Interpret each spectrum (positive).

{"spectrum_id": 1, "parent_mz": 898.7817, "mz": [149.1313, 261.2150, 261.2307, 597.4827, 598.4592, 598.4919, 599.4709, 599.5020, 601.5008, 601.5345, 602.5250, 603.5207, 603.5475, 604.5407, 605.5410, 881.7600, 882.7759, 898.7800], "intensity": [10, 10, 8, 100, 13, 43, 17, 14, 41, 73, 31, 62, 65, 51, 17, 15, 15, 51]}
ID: Ion formula C57H104NO6+; adduct and structure open. Likely class: Glycerolipids. This scan alone may not settle the call. Eluted at 502 s. CE 20.
Peaks:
- m/z 149.1313 C11H17+
- m/z 597.4827 C39H65O4+
- m/z 599.4709 C38H63O5+
- m/z 599.5020 C39H67O4+
- m/z 601.5345 C36H73O6+
- m/z 881.7600 C57H101O6+
- m/z 898.7800 C57H104NO6+ precursor

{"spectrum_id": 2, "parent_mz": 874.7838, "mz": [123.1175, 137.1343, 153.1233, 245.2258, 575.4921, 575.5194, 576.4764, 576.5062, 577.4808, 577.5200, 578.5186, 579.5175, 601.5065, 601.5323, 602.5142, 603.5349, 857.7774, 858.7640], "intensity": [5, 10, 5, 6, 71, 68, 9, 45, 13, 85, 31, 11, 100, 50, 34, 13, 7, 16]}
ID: Ion formula probably C55H104NO6+. Likely class: Glycerolipids. Eluted at 512 s. CE 20.
Peaks:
- m/z 123.1175 C9H15+
- m/z 137.1343 C10H17+
- m/z 245.2258 C18H29+
- m/z 575.5194 C34H71O6+
- m/z 577.4808 C36H65O5+
- m/z 577.5200 C37H69O4+
- m/z 578.5186 C36H68NO4+
- m/z 602.5142 C38H68NO4+
- m/z 603.5349 C39H71O4+

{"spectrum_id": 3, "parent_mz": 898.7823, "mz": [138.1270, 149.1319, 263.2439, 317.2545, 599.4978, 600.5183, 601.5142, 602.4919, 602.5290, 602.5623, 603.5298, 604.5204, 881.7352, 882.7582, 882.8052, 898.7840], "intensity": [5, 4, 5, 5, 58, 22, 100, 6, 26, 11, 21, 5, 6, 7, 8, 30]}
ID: Ion formula C57H104NO6+; adduct and structure open. Likely class: Glycerolipids. This scan alone may not settle the call. Eluted at 497 s. CE 20.
Peaks:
- m/z 149.1319 C11H17+
- m/z 599.4978 C39H67O4+
- m/z 600.5183 C35H70NO6+
- m/z 601.5142 C39H69O4+
- m/z 603.5298 C39H71O4+
- m/z 882.7582 C56H100NO6+
- m/z 898.7840 C57H104NO6+ precursor

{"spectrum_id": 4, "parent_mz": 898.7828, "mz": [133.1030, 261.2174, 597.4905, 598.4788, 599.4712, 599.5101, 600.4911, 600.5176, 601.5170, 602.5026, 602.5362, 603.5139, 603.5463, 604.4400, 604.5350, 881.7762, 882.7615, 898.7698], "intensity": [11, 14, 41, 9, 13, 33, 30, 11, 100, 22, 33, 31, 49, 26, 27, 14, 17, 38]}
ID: Ion formula probably C57H104NO6+. Likely class: Glycerolipids. Eluted at 499 s. CE 20.
Peaks:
- m/z 133.1030 C10H13+
- m/z 597.4905 C39H65O4+
- m/z 598.4788 C38H64NO4+
- m/z 599.4712 C38H63O5+
- m/z 600.5176 C35H70NO6+
- m/z 601.5170 C39H69O4+
- m/z 602.5362 C35H72NO6+
- m/z 604.5350 C38H70NO4+
- m/z 882.7615 C56H100NO6+

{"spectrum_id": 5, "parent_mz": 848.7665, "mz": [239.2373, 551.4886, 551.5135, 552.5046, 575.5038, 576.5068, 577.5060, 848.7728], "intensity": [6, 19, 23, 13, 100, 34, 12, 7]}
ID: Ion formula probably C53H102NO6+. Eluted at 507 s. CE 20.
Peaks:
- m/z 239.2373 C16H31O+
- m/z 552.5046 C34H66NO4+
- m/z 575.5038 C37H67O4+
- m/z 848.7728 C53H102NO6+ precursor

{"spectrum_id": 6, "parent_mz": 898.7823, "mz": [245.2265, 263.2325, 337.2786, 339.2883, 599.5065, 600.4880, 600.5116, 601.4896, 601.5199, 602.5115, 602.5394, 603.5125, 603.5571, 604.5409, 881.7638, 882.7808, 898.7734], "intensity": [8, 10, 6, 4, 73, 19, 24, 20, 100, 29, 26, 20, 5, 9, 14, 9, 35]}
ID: Ion formula C57H104NO6+; adduct and structure open. Likely class: Glycerolipids. This scan alone may not settle the call. Eluted at 496 s. CE 20.
Peaks:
- m/z 245.2265 C18H29+
- m/z 339.2883 C21H39O3+
- m/z 599.5065 C39H67O4+
- m/z 601.4896 C38H65O5+
- m/z 601.5199 C39H69O4+
- m/z 602.5115 C38H68NO4+
- m/z 602.5394 C35H72NO6+
- m/z 603.5571 C36H75O6+
- m/z 881.7638 C57H101O6+

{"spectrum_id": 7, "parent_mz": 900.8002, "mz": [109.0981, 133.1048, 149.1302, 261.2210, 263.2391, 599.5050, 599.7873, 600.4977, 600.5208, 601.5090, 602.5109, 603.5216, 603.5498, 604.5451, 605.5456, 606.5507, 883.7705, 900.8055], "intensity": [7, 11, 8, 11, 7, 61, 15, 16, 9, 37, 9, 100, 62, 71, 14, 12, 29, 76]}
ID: Ion formula probably C57H106NO6+. Likely class: Glycerolipids. Eluted at 520 s. CE 20.
Peaks:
- m/z 261.2210 C18H29O+
- m/z 263.2391 C18H31O+
- m/z 599.5050 C39H67O4+
- m/z 600.4977 C38H66NO4+
- m/z 600.5208 C35H70NO6+
- m/z 603.5498 C36H75O6+
- m/z 604.5451 C35H74NO6+
- m/z 883.7705 C57H103O6+
- m/z 900.8055 C57H106NO6+ precursor

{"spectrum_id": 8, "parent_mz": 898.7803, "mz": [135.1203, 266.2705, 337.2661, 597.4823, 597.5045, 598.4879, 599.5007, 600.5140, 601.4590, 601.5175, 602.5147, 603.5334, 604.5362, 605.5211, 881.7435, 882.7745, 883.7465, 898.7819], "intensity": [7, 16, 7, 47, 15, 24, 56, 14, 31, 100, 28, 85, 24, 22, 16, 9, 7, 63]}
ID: Ion formula probably C57H104NO6+. Eluted at 499 s. CE 20.
Peaks:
- m/z 597.4823 C39H65O4+
- m/z 597.5045 C36H69O6+
- m/z 598.4879 C38H64NO4+
- m/z 599.5007 C39H67O4+
- m/z 600.5140 C35H70NO6+
- m/z 601.5175 C39H69O4+
- m/z 602.5147 C38H68NO4+
- m/z 603.5334 C39H71O4+
- m/z 605.5211 C38H69O5+
- m/z 898.7819 C57H104NO6+ precursor

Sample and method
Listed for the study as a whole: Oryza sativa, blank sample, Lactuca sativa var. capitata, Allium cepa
MS platform: Waters Xevo G2 Q-Tof
Run details: cultivar: Coconut ice; growth med: soil (promix and vermiculite); organism: Helianthus annuus; tissue: leaf, stem
Dataset: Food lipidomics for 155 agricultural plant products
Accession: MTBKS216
